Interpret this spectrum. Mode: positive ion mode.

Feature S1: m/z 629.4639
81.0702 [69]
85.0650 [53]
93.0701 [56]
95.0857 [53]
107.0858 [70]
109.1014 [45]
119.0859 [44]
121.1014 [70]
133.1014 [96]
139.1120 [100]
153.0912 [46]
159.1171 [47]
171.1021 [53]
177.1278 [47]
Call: Formula candidates: C35H65O9+ (score 0.78, explains 92%). The first would be C35H64O9 as [M+H]+. If C35H65O9+: fragment formulas: 177.1278 C12H17O+, 171.1021 C9H15O3+, 159.1171 C12H15+, 153.0912 C9H13O2+, 139.1120 C9H15O+, 133.1014 C10H13+, 121.1014 C9H13+, 119.0859 C9H11+, 109.1014 C8H13+, 107.0858 C8H11+, 95.0857 C7H11+, 93.0701 C7H9+, 85.0650 C5H9O+, 81.0702 C6H9+. Eluted at 9.6 min.

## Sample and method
Source given for the study: environmental samples
Mass spectrometer: Q Exactive
Study design: Untargeted LC-MS/MS of solid-phase extracted dissolved organic matter from coral reef waters around Moorea. Samples include reef and mesocosm incubation waters with corals and algae, plus process blanks.
This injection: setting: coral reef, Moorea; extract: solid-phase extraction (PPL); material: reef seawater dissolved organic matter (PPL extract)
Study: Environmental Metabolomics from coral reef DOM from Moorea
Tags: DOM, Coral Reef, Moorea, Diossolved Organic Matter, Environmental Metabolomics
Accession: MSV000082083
